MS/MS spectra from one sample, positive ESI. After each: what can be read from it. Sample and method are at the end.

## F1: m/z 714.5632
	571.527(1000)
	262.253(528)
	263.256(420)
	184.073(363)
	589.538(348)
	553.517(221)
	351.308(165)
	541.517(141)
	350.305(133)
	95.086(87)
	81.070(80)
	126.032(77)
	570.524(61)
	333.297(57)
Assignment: Fragments with one fitting formula: 95.086 C7H11+, 81.070 C6H9+. Formula: undetermined. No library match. RT = 21.6 min

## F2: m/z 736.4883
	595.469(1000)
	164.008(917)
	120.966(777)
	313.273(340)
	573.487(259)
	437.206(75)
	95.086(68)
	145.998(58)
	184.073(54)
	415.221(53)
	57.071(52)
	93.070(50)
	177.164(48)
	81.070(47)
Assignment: Composition C39H72NNaO8P+; not identified further. RT = 22.3 min

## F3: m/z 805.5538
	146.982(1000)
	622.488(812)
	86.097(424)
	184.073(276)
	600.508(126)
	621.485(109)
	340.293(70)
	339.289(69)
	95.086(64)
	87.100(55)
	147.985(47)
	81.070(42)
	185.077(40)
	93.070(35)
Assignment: A weak lead: PC 36:4, C44H80NO8P, [M+Na]+. The selected precursor is its M+1 isotope peak. RT = 22.1 min

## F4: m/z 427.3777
	101.060(1000) C5H9O2+
	111.044(963) C6H7O2+
	129.055(834) C6H9O3+
	147.065(263) C6H11O4+
	71.086(167) C5H11+
	57.071(161) C4H9+
	55.055(128) C4H7+
	83.050(126) C5H7O+
	115.039(112) C5H7O3+
	203.128(112) C10H19O4+
	85.102(97) C6H13+
	87.045(81) C4H7O2+
	324.325(61)
	139.112(50) C9H15O+
Assignment: Likely formula C26H50O4 ([M+H]+, ion C26H51O4+). RT = 22.3 min.
Chance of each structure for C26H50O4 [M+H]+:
- 7% bis(8-methylnonyl) hexanedioate, CC(C)CCCCCCCOC(=O)CCCCC(=O)OCCCCCCCC(C)C
- 3% didecyl hexanedioate, CCCCCCCCCCOC(=O)CCCCC(=O)OCCCCCCCCCC
- 90% something else

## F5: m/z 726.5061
	327.289(1000)
	585.487(361)
	95.086(329) C7H11+
	57.071(322) C4H9+
	119.086(271) C9H11+
	81.070(262) C6H9+
	91.055(243) C7H7+
	175.148(242) C13H19+
	71.086(225) C5H11+
	85.102(207) C6H13+
	109.101(204) C8H13+
	67.055(168) C5H7+
	133.101(164) C10H13+
	83.086(146) C6H11+
Assignment: Composition C40H73NO8P+; not identified further. RT = 22.3 min

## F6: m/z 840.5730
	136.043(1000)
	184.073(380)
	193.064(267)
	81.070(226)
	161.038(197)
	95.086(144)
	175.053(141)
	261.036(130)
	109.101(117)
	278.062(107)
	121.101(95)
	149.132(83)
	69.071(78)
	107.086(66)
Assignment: Tentative composition C46H83NO10P+. RT = 21.7 min

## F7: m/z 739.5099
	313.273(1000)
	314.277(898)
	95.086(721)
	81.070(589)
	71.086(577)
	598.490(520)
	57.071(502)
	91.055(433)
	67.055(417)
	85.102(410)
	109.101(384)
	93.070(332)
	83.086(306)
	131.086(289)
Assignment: Composition C41H73NO8P+; not identified further. Likely class: Glycerophospholipids. The selected precursor is its M+1 isotope peak. RT = 22.0 min

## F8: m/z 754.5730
	184.073(1000) C5H15NO4P+
	146.982(268)
	86.097(152) C5H12N+
	571.469(38)
	549.487(33)
	125.000(19)
	60.082(17)
	104.107(15)
	95.086(14)
Assignment: Tentative composition C43H81NO7P+. RT = 21.9 min

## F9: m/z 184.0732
	184.073(1000) C5H15NO4P+ (precursor)
	86.097(266) C5H12N+ (H3PO4 lost)
	125.000(123) C2H6O4P+ (C3H9N lost)
	60.082(58) C3H10N+
	104.107(6)
Assignment: Composition C5H15NO4P+; not identified further. RT = 22.1 min.
Chance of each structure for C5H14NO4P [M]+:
- 49% Phosphocholine, C[N+](C)(C)CCOP(=O)([O-])O
- 51% something else

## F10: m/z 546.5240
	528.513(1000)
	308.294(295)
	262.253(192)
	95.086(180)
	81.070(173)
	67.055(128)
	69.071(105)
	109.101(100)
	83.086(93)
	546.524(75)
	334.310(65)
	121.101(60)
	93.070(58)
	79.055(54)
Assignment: Tentative composition C36H68NO2+. RT = 21.8 min

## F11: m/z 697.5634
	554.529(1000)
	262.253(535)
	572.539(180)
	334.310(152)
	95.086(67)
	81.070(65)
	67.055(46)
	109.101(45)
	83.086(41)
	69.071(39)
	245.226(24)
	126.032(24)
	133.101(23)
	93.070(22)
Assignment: Fragments with one fitting formula: 95.086 C7H11+, 81.070 C6H9+. Formula: undetermined. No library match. RT = 22.3 min

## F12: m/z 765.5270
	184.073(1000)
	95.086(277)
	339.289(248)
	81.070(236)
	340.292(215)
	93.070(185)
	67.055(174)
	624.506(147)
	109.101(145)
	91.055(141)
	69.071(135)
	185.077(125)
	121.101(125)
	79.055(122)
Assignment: Fragments with one fitting formula: 121.101 C9H13+, 109.101 C8H13+, 95.086 C7H11+, 93.070 C7H9+, 91.055 C7H7+, 81.070 C6H9+, 79.055 C6H7+, 69.071 C5H9+. Formula: undetermined. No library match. RT = 22.1 min

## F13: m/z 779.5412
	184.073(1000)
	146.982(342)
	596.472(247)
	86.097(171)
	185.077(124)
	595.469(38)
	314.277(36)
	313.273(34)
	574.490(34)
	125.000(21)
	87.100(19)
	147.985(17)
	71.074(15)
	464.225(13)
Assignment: Tentative composition C42H78NNaO8P+. The selected precursor is its M+1 isotope peak. RT = 21.9 min

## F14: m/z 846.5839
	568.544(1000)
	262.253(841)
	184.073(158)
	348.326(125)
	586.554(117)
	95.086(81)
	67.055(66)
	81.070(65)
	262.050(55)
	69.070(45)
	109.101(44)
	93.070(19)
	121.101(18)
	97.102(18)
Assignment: Fragments with one fitting formula: 95.086 C7H11+, 81.070 C6H9+, 67.055 C5H7+. Formula: undetermined. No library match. RT = 21.6 min

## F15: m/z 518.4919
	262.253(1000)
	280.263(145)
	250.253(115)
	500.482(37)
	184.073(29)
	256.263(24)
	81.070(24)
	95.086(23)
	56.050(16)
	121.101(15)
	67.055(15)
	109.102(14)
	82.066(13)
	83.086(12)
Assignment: Composition C34H64NO2+; not identified further. RT = 21.9 min

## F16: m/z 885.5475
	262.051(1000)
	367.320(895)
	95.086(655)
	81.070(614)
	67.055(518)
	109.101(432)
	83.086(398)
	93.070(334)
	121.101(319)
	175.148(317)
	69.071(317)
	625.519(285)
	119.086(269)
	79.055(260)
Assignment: Fragments with one fitting formula: 121.101 C9H13+, 119.086 C9H11+, 109.101 C8H13+, 95.086 C7H11+, 93.070 C7H9+, 83.086 C6H11+, 81.070 C6H9+, 79.055 C6H7+, 69.071 C5H9+. Formula: undetermined. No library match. RT = 21.7 min

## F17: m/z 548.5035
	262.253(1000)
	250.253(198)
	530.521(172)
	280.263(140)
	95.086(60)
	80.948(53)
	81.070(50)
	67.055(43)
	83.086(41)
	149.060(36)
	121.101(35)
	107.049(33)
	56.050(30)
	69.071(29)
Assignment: Composition C35H66NO3+; not identified further. RT = 21.8 min

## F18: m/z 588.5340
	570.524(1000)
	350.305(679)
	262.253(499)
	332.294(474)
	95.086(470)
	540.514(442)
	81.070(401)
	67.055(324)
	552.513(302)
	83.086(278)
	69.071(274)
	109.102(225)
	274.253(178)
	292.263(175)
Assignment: Fragments with one fitting formula: 109.102 C8H13+, 95.086 C7H11+, 83.086 C6H11+, 81.070 C6H9+, 69.071 C5H9+, 67.055 C5H7+. Formula: undetermined. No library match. RT = 21.7 min

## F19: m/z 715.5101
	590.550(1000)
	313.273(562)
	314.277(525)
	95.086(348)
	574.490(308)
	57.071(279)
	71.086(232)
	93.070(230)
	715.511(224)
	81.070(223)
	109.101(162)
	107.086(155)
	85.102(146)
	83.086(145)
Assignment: Fragments with one fitting formula: 109.101 C8H13+, 107.086 C8H11+, 95.086 C7H11+, 93.070 C7H9+, 85.102 C6H13+, 83.086 C6H11+, 81.070 C6H9+, 71.086 C5H11+. Formula: undetermined. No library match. RT = 22.3 min

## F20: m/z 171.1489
	171.149(1000) C9H19N2O+ (precursor)
	89.071(477) C3H9N2O+ (C6H10 lost)
	72.045(184) C3H6NO+ (C6H13N lost)
	83.086(57) C6H11+ (C3H8N2O lost)
	69.071(39) C5H9+
	153.091(38)
	107.086(29) C8H11+ (CH8N2O lost)
	125.096(29) C8H13O+ (CH6N2 lost)
	95.086(27) C7H11+ (C2H8N2O lost)
	153.127(26)
	111.081(23) C7H11O+ (C2H8N2 lost)
	135.117(21)
	93.070(21) C7H9+ (C2H10N2O lost)
	55.055(19) C4H7+
Assignment: Tentatively 3-Cyclohexyl-1,1-dimethylurea, CN(C)C(=O)NC1CCCCC1 or a related isomer (C9H18N2O, [M+H]+). RT = 21.8 min.
Chance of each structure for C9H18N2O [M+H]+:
- 30% 3-Cyclohexyl-1,1-dimethylurea, CN(C)C(=O)NC1CCCCC1
- 70% something else

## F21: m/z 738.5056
	313.273(1000)
	95.086(461) C7H11+
	71.086(323) C5H11+
	81.070(316) C6H9+
	57.071(305) C4H9+
	597.487(269)
	109.102(254) C8H13+
	91.055(238) C7H7+
	67.055(237) C5H7+
	85.102(228) C6H13+
	131.086(219) C10H11+
	93.070(211) C7H9+
	83.086(195) C6H11+
	119.086(193) C9H11+
Assignment: Composition C41H73NO8P+; not identified further. Likely class: Glycerophospholipids. RT = 22.0 min

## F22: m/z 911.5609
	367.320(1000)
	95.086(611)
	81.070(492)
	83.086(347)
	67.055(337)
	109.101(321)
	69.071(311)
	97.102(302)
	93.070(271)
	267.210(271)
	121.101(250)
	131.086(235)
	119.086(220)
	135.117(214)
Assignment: Fragments with one fitting formula: 135.117 C10H15+, 131.086 C10H11+, 121.101 C9H13+, 119.086 C9H11+, 109.101 C8H13+, 97.102 C7H13+, 95.086 C7H11+, 93.070 C7H9+, 83.086 C6H11+, 81.070 C6H9+, 69.071 C5H9+, 67.055 C5H7+. Formula: undetermined. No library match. RT = 22.2 min

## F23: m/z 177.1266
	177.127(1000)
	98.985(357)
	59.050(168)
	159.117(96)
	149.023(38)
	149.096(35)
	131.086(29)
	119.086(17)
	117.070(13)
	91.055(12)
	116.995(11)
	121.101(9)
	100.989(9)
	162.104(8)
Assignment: Composition C12H17O+; not identified further. RT = 21.9 min

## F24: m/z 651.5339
	95.086(1000) C7H11+
	81.070(833) C6H9+
	67.055(669) C5H7+
	69.071(667) C5H9+
	83.086(601) C6H11+
	93.070(567) C7H9+
	97.102(544) C7H13+
	91.055(541) C7H7+
	79.055(500) C6H7+
	109.101(492) C8H13+
	131.086(424) C10H11+
	367.320(401)
	121.101(374) C9H13+
	119.086(363) C9H11+
Assignment: Tentative composition C43H71O4+. RT = 22.1 min

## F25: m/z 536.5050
	262.253(1000) C18H32N+
	299.061(179)
	280.263(163) C18H34NO+
	250.253(100) C17H32N+
	184.073(88)
	167.055(77)
	344.976(39)
	256.264(28)
	91.058(28)
	359.029(26)
	104.107(12)
	239.095(12)
	109.101(11)
	56.050(11)
Assignment: A weak lead: Cer 34:2;O2, C34H65NO3, [M+H]+. RT = 22.0 min

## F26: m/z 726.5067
	325.273(1000)
	95.086(560) C7H11+
	81.070(430) C6H9+
	93.070(410) C7H9+
	121.101(404) C9H13+
	184.073(389) C5H15NO4P+
	585.488(351) C38H65O4+
	107.086(313) C8H11+
	109.102(313) C8H13+
	97.102(273) C7H13+
	135.117(270) C10H15+
	83.086(250) C6H11+
	69.071(232) C5H9+
	57.071(231) C4H9+
Assignment: Composition C40H73NO8P+; not identified further. RT = 21.7 min

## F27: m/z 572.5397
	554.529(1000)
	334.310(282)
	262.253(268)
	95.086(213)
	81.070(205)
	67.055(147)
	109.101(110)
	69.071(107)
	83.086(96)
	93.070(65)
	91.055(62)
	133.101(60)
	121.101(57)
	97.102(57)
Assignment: Tentative composition C38H70NO2+. RT = 22.3 min

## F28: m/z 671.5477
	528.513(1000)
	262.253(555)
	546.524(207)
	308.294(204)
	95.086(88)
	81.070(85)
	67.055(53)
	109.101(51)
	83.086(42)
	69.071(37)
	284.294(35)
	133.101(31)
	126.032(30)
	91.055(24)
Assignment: Fragments with one fitting formula: 109.101 C8H13+, 95.086 C7H11+, 81.070 C6H9+, 67.055 C5H7+. Formula: undetermined. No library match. RT = 22.2 min

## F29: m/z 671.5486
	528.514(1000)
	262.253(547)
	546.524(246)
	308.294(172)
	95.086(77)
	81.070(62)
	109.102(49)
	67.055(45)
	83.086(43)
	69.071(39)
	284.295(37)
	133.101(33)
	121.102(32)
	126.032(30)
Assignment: Fragments with one fitting formula: 95.086 C7H11+, 81.070 C6H9+. Formula: undetermined. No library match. RT = 21.6 min

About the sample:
Source given for the study: Bathymodiolus antarcticus|1684310
MS platform: Q Exactive
Preparation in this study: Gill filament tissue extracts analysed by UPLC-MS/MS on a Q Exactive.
Material: gill filament
Data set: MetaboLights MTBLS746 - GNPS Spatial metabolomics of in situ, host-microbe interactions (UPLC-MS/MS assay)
Keywords: GNPS Metabolomics MetaboLights
